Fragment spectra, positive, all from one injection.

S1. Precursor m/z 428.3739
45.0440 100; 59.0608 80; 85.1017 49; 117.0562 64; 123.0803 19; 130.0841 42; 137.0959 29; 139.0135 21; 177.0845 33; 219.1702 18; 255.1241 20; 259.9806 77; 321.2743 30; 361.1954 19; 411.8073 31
Low-mass fragments fit 139.0135 C5H3N2O3+, 85.1017 C6H13+, 59.0608 C2H7N2+. Formula: undetermined. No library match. Observed at 2809 s.

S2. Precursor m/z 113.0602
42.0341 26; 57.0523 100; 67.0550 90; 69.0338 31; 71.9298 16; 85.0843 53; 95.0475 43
Losses from the precursor: CH2O2 to 67.0550. Low-mass fragments fit 69.0338 C4H5O+, 67.0550 C5H7+, 42.0341 C2H4N+. Formula: undetermined. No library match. Observed at 2844 s.

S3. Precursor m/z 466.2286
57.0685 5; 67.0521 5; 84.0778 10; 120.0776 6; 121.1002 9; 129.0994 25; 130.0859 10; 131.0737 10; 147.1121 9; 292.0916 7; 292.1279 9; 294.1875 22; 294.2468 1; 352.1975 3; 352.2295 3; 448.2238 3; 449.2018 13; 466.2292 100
Losses from the precursor: NH3 to 449.2018. Low-mass fragments fit 147.1121 C6H15N2O2+, 121.1002 C9H13+. Formula: undetermined. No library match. Observed at 2865 s.

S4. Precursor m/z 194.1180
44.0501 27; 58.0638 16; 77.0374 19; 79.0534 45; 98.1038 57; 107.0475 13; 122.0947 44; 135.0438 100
Ion C11H16NO2+, likely [M+H]+ of C11H15NO2; structure open. Observed at 2914 s.
Ranked candidates for C11H15NO2 [M+H]+: N-ethyl-2-hydroxy-N,3-dimethylbenzamide, CCN(C)C(=O)c1cccc(C)c1O: 12% | 2-hydroxy-3-methyl-N-propan-2-ylbenzamide, Cc1cccc(C(=O)NC(C)C)c1O: 5% | 1,3-Benzodioxolylbutanamine, CCC(N)Cc1ccc2c(c1)OCO2: 4% | other: 79%
Peak assignments: 44.0501 C2H6N+ | 79.0534 C6H7+ | 135.0438 C8H7O2+ loss of C3H9N

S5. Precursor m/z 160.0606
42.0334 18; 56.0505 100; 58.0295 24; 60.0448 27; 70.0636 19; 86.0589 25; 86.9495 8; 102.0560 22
Best ion formula, uncertain: C6H10NO4+. This spectrum alone may not be enough to confirm it. Observed at 2990 s.

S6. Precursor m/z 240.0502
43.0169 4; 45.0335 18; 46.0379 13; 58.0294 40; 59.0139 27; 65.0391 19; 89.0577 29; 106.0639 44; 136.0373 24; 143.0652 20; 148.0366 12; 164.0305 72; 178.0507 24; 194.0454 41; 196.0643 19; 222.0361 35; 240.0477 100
Losses from the precursor: CH2O2 to 194.0454. Low-mass fragments fit 65.0391 C5H5+, 58.0294 C2H4NO+, 45.0335 C2H5O+, 43.0169 C2H3O+. Formula: undetermined. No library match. Observed at 2994 s.

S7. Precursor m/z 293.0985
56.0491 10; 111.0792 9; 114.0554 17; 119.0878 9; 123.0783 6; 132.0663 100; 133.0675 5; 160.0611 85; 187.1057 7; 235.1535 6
[M+H]+ of C10H16N2O8; best candidate, uncertain: EDTA, O=C(O)CN(CCN(CC(=O)O)CC(=O)O)CC(=O)O. Another ion of the same compound would help confirm this. Observed at 3186 s.
Peak assignments: 56.0491 C3H6N+ | 114.0554 C5H8NO2+ | 132.0663 C5H10NO3+ | 160.0611 C6H10NO4+

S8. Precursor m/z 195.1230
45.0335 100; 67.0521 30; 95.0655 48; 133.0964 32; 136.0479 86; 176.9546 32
Low-mass fragments fit 45.0335 C2H5O+. Formula: undetermined. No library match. Observed at 3196 s.

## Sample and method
Sample origin: Homo sapiens
Acquired on: 6545 Q-TOF LC/MS
Dose: 10 uL injection
Dataset: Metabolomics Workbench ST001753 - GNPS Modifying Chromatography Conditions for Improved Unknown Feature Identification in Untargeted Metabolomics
Tags: GNPS
MassIVE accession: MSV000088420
